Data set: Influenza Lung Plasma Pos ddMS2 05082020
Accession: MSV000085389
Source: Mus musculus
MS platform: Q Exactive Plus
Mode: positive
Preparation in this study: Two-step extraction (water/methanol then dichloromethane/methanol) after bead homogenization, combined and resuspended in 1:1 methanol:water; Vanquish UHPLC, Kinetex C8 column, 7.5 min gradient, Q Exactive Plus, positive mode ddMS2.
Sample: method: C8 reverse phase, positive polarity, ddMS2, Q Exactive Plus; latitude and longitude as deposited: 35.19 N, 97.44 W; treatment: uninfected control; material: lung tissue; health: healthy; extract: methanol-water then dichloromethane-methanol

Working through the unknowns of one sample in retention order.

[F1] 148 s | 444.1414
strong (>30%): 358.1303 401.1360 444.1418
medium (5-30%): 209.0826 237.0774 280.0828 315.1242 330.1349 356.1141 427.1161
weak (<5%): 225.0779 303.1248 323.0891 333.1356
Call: Reads as metal adduct ion.

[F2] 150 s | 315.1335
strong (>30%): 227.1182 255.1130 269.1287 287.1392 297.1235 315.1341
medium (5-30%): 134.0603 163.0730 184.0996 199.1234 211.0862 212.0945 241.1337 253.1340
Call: Tentatively C=CC1=C(C)C(=O)NC1=Cc1[nH]c(C=O)c(CCC(=O)O)c1C or a related isomer (C17H18N2O4, [M+H]+).
Candidates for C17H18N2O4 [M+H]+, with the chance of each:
- C=CC1=C(C)C(=O)NC1=Cc1[nH]c(C=O)c(CCC(=O)O)c1C, p=0.41
- C=CC1=C(C)C(=Cc2[nH]c(C=O)c(CCC(=O)O)c2C)NC1=O, p=0.23
- none of these, p=0.36
Annotated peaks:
- m/z 134.0603 C8H8NO+
- m/z 163.0730 C5H11N2O4+
- m/z 199.1234 C13H15N2+
- m/z 212.0945 C13H12N2O+•
- m/z 227.1182 C14H15N2O+ loss of C3H4O3
- m/z 241.1337 C15H17N2O+ loss of C2H2O3
- m/z 253.1340 C16H17N2O+ loss of CH2O3
- m/z 255.1130 C15H15N2O2+ loss of C2H4O2
- m/z 269.1287 C16H17N2O2+ loss of CH2O2
- m/z 287.1392 C16H19N2O3+ loss of CO
- m/z 297.1235 C17H17N2O3+ loss of H2O
- m/z 315.1341 C17H19N2O4+ precursor

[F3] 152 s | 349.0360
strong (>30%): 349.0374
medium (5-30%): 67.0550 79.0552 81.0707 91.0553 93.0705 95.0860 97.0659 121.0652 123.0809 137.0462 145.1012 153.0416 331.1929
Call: Low-mass fragments fit 145.1012 C11H13+, 97.0659 C6H9O+, 95.0860 C7H11+, 93.0705 C7H9+, 91.0553 C7H7+, 81.0707 C6H9+, 79.0552 C6H7+, 67.0550 C5H7+. Possible markers: 91.0553 (benzyl or tropylium). Tentative formulas, best first: C10H14N4O6PS+, score 0.16.

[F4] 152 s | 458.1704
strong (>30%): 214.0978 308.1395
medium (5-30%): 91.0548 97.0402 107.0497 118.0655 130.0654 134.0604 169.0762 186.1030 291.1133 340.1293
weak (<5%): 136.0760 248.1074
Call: Tentative composition C26H24N3O5+.
Annotated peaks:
- m/z 91.0548 C7H7+
- m/z 97.0402 C4H5N2O+
- m/z 107.0497 C7H7O+
- m/z 118.0655 C8H8N+
- m/z 130.0654 C9H8N+
- m/z 134.0604 C8H8NO+
- m/z 136.0760 C8H10NO+
- m/z 169.0762 C11H9N2+
- m/z 186.1030 C11H12N3+
- m/z 214.0978 C12H12N3O+
- m/z 291.1133 C18H15N2O2+
- m/z 308.1395 C18H18N3O2+
- m/z 340.1293 C18H18N3O4+

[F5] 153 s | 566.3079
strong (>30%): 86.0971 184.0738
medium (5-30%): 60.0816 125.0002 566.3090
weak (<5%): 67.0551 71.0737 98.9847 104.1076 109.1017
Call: Tentative composition C24H50NNaO10P+. This ion alone may not settle the call.
Annotated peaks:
- m/z 60.0816 C3H10N+
- m/z 86.0971 C5H12N+
- m/z 566.3090 C24H50NNaO10P+ precursor

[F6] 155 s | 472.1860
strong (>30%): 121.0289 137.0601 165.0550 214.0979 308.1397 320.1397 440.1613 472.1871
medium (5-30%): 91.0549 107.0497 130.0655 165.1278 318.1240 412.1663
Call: C27H26N3O5+; most likely C27H25N3O5 as [M+H]+. No structure assigned.
Annotated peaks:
- m/z 91.0549 C7H7+
- m/z 107.0497 C7H7O+
- m/z 121.0289 C7H5O2+
- m/z 130.0655 C9H8N+
- m/z 137.0601 C8H9O2+
- m/z 165.0550 C9H9O3+
- m/z 165.1278 C11H17O+
- m/z 214.0979 C12H12N3O+
- m/z 308.1397 C18H18N3O2+
- m/z 318.1240 C19H16N3O2+
- m/z 320.1397 C19H18N3O2+
- m/z 412.1663 C25H22N3O3+ loss of C2H4O2
- m/z 440.1613 C26H22N3O4+ loss of CH4O
- m/z 472.1871 C27H26N3O5+ precursor

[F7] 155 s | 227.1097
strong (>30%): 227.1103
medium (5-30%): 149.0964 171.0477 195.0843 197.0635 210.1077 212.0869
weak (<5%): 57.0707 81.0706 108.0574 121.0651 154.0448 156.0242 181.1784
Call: C12H19O2S+; most likely C12H18O2S as [M+H]+. No structure assigned.
Annotated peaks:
- m/z 57.0707 C4H9+
- m/z 81.0706 C6H9+
- m/z 121.0651 C8H9O+
- m/z 149.0964 C10H13O+ loss of C2H6OS
- m/z 154.0448 C8H10OS+•
- m/z 156.0242 C7H8O2S+•
- m/z 171.0477 C8H11O2S+ loss of C4H8
- m/z 195.0843 C11H15OS+ loss of CH4O
- m/z 197.0635 C10H13O2S+ loss of C2H6
- m/z 210.1077 C12H18OS+•
- m/z 212.0869 C11H16O2S+•
- m/z 227.1103 C12H19O2S+ precursor

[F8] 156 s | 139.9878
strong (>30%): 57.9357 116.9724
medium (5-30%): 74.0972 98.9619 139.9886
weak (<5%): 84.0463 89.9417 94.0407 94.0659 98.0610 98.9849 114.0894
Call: Reads as inorganic or metal-containing ion.

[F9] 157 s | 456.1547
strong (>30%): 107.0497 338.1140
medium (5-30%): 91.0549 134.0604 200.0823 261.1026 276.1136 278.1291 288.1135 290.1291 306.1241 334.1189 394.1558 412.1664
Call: C26H22N3O5+; most likely C26H21N3O5 as [M+H]+. No structure assigned.
Candidates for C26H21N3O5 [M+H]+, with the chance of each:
- c2-hydroperoxy-coelenterazine, O=C1N2C=C(c3ccc(O)cc3)N=C(Cc3ccccc3)C2=NC1(Cc1ccc(O)cc1)OO, p=0.27
- coelenterazine dioxetanone, O=C1OOC1(Cc1ccc(O)cc1)Nc1ncc(-c2ccc(O)cc2)nc1Cc1ccccc1, p=0.25
- none of these, p=0.48
Annotated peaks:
- m/z 91.0549 C7H7+
- m/z 107.0497 C7H7O+
- m/z 134.0604 C8H8NO+
- m/z 200.0823 C11H10N3O+
- m/z 261.1026 C17H13N2O+
- m/z 276.1136 C17H14N3O+
- m/z 278.1291 C17H16N3O+
- m/z 288.1135 C18H14N3O+
- m/z 290.1291 C18H16N3O+
- m/z 306.1241 C18H16N3O2+
- m/z 334.1189 C19H16N3O3+
- m/z 338.1140 C18H16N3O4+
- m/z 394.1558 C25H20N3O2+ loss of CH2O3
- m/z 412.1664 C25H22N3O3+ loss of CO2

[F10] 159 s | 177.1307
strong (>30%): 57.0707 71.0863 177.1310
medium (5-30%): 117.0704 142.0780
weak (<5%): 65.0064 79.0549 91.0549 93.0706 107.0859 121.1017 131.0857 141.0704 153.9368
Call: C9H21OS+; most likely C9H20OS as [M+H]+. No structure assigned.
Annotated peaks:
- m/z 57.0707 C4H9+
- m/z 65.0064 CH5OS+
- m/z 71.0863 C5H11+
- m/z 177.1310 C9H21OS+ precursor

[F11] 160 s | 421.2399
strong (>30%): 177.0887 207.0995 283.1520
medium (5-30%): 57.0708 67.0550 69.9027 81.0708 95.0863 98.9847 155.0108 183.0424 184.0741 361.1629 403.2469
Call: Tentatively COCOCN(COC)c1nc(N(COC)COC)nc(N(COC)COC)n1 (C16H32N6O7, [M+H]+).
Candidates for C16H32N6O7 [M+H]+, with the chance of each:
- COCOCN(COC)c1nc(N(COC)COC)nc(N(COC)COC)n1, p=0.55
- none of these, p=0.45
Annotated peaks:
- m/z 57.0708 C4H9+
- m/z 67.0550 C5H7+
- m/z 81.0708 C6H9+
- m/z 95.0863 C7H11+
- m/z 283.1520 C10H23N2O7+

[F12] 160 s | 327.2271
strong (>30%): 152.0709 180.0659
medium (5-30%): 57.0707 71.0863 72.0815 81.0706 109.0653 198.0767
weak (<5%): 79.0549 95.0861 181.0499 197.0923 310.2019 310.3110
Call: C17H31N2O4+; most likely C17H27NO4 as [M+NH4]+. No structure assigned. Some main peaks are unassigned, so the spectrum may be mixed.

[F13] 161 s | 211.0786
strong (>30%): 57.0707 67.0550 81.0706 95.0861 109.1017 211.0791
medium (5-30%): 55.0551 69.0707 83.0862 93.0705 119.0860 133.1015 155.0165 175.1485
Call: Tentative composition C11H15O2S+.
Annotated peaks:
- m/z 55.0551 C4H7+
- m/z 57.0707 C4H9+
- m/z 67.0550 C5H7+
- m/z 69.0707 C5H9+
- m/z 81.0706 C6H9+
- m/z 83.0862 C6H11+
- m/z 93.0705 C7H9+
- m/z 95.0861 C7H11+
- m/z 109.1017 C8H13+
- m/z 119.0860 C9H11+ loss of C2H4O2S
- m/z 133.1015 C10H13+ loss of CH2O2S
- m/z 155.0165 C7H7O2S+ loss of C4H8
- m/z 211.0791 C11H15O2S+ precursor

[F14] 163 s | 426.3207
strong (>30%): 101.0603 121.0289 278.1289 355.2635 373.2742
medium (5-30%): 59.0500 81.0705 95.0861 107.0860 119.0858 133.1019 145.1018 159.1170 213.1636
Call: Tentatively cholic acid, CC(CCC(=O)O)C1CCC2C3C(O)CC4CC(O)CCC4(C)C3CC(O)C12C (C24H40O5, [M+NH4]+). Class: Steroids and steroid derivatives.
Candidates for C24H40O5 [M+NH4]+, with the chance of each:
- cholic acid, CC(CCC(=O)O)C1CCC2C3C(O)CC4CC(O)CCC4(C)C3CC(O)C12C, p=0.53
- Muricholic acid, CC(CCC(=O)O)C1CCC2C3C(O)C(O)C4CC(O)CCC4(C)C3CCC12C, p=0.07
- none of these, p=0.40
Annotated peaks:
- m/z 59.0500 C3H7O+
- m/z 81.0705 C6H9+
- m/z 95.0861 C7H11+
- m/z 101.0603 C5H9O2+
- m/z 107.0860 C8H11+
- m/z 119.0858 C9H11+
- m/z 121.0289 C7H5O2+
- m/z 133.1019 C10H13+
- m/z 145.1018 C11H13+
- m/z 159.1170 C12H15+
- m/z 355.2635 C24H35O2+ loss of H9NO3
- m/z 373.2742 C24H37O3+ loss of 2 H2O + NH3

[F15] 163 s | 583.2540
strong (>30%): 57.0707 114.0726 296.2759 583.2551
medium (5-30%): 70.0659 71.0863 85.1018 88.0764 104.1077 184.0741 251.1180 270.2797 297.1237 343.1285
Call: Composition C33H35N4O6+; not identified further. A better scan would help confirm this.
